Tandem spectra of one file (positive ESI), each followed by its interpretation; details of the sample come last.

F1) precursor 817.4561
1) 70.065 999 <C4H8N+>
2) 84.081 51 <C5H10N+>
3) 98.060 691 <C5H8NO+>
4) 126.055 654 <C6H8NO2+>
5) 127.058 14
6) 127.087 12
7) 129.102 594 <C6H13N2O+>
8) 130.050 16
9) 147.076 159 <C5H11N2O3+>
10) 151.123 16
11) 155.082 73 <C7H11N2O2+>
12) 165.066 18
13) 167.118 164 <C9H15N2O+>
14) 172.108 18
15) 179.117 17
16) 186.124 279 <C8H16N3O2+>
17) 195.113 219 <C10H15N2O2+>
18) 226.119 14
19) 227.103 20
20) 244.129 269 <C10H18N3O4+>
21) 252.134 37
22) 283.176 308
23) 284.179 18
24) 293.158 13
25) 380.229 250
26) 381.235 38
27) 477.282 16
28) 623.347 21
Call: Best ion formula, uncertain: C38H61N10O10+. Class: Polypeptides. Confidence 0.90. tR 0.4 min.

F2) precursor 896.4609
1) 70.065 999 <C4H8N+>
2) 71.069 55
3) 84.045 37
4) 101.071 74 <C4H9N2O+>
5) 115.087 73 <C5H11N2O+>
6) 127.087 775 <C6H11N2O+>
7) 147.077 159 <C5H11N2O3+>
8) 155.081 468 <C7H11N2O2+>
9) 156.084 35
10) 219.185 38
11) 225.155 36
12) 226.120 74 <C13H17NNaO+>
13) 244.130 319 <C10H18N3O4+>
14) 245.130 38
15) 252.135 48
16) 414.100 44
17) 542.273 56
18) 836.190 40
Call: C40H63N11NaO11+; most likely C40H63N11O11 as [M+Na]+. No structure assigned. Class: Polypeptides. Another ion of the same compound would help confirm this. Confidence 0.78. tR 0.5 min.

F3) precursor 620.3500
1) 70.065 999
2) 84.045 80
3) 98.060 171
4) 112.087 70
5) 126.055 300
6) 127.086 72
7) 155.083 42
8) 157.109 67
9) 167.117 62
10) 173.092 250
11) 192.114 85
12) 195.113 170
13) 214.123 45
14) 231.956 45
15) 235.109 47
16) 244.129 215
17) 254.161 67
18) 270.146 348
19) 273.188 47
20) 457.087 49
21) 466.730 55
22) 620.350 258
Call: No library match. No confident formula. Small ions: 173.092 C7H13N2O3+, 157.109 C6H13N4O+, 127.086 C6H11N2O+, 126.055 C6H8NO2+, 112.087 C5H10N3+, 98.060 C5H8NO+, 84.045 C4H6NO+, 70.065 C4H8N+. Possible markers: 70.065 (proline immonium). tR 0.5 min.

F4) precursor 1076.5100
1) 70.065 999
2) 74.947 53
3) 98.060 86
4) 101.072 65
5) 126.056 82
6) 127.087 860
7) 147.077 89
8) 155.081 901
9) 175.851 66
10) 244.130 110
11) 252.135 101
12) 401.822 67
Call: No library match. No confident formula. Small ions: 155.081 C7H11N2O2+, 147.077 C5H11N2O3+, 127.087 C6H11N2O+, 98.060 C5H8NO+, 70.065 C4H8N+. Possible markers: 70.065 (proline immonium). tR 0.5 min.

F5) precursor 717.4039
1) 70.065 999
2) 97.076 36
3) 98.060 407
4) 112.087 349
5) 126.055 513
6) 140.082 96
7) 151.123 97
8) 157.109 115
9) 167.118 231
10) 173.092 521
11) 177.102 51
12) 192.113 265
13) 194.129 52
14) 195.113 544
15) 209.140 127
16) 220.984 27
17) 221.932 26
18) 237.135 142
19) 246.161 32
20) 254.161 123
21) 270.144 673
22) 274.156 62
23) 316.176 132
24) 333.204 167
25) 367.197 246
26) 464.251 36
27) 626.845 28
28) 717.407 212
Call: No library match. No confident formula. Small ions: 173.092 C7H13N2O3+, 167.118 C9H15N2O+, 157.109 C6H13N4O+, 151.123 C9H15N2+, 140.082 C6H10N3O+, 126.055 C6H8NO2+, 112.087 C5H10N3+, 98.060 C5H8NO+, 70.065 C4H8N+. Possible markers: 70.065 (proline immonium). tR 0.5 min.

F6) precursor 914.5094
1) 70.065 999 <C4H8N+>
2) 91.948 32
3) 98.060 696 <C5H8NO+>
4) 126.055 842 <C6H8NO2+>
5) 129.102 641 <C6H13N2O+>
6) 147.076 45 <C5H11N2O3+>
7) 147.106 40
8) 151.123 50 <C9H15N2+>
9) 155.082 54 <C7H11N2O2+>
10) 167.118 198 <C9H15N2O+>
11) 173.200 33
12) 186.124 294 <C8H16N3O2+>
13) 195.113 352 <C10H15N2O2+>
14) 219.163 36
15) 244.128 264 <C10H18N3O4+>
16) 283.175 279 <C12H27O7+>
17) 293.035 39
18) 380.229 202
19) 380.273 38
20) 535.955 36
Call: Best ion formula, uncertain: C43H68N11O11+. Confidence 0.54. tR 0.5 min.

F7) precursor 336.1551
1) 70.065 855 <C4H8N+>
2) 71.069 18
3) 127.087 999 <C6H11N2O+>
4) 128.070 14
5) 128.090 42
6) 136.076 49 <C8H10NO+>
7) 155.082 501 <C7H11N2O2+>
8) 156.085 21
9) 165.055 18
10) 173.092 11
11) 182.081 30
12) 279.134 131 <C14H19N2O4+ (C2H3NO lost)>
13) 280.137 12
14) 319.129 26
15) 336.155 52 <precursor>
Call: [M+H]+ of C16H21N3O5; probably Gly-Pro-Tyr, NCC(=O)N1CCCC1C(=O)NC(Cc1ccc(O)cc1)C(=O)O or a near isomer. Confidence 0.74. tR 0.6 min.
Candidates for C16H21N3O5 [M+H]+, with the chance of each: Gly-Pro-Tyr, NCC(=O)N1CCCC1C(=O)NC(Cc1ccc(O)cc1)C(=O)O (74%); something else (26%)

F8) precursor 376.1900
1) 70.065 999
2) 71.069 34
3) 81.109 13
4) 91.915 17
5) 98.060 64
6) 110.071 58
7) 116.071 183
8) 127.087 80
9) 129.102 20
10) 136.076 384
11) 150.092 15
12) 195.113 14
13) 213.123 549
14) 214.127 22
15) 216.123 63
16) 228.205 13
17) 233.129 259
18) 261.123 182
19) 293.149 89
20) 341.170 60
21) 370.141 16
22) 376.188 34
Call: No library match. Tentative formulas, best first: C16H30N3O5S+, score 0.48. Small ions: 136.076 C8H10NO+, 127.087 C6H11N2O+, 116.071 C5H10NO2+, 110.071 C5H8N3+, 98.060 C5H8NO+, 70.065 C4H8N+. Possible markers: 136.076 (tyrosine immonium), 70.065 (proline immonium). tR 0.6 min.

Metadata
Sample origin: Homo sapiens
Instrument: Q Exactive
Time: 19:00 h
Material: saliva
Extract: 80% methanol
Study: SEED - Saliva Dataset
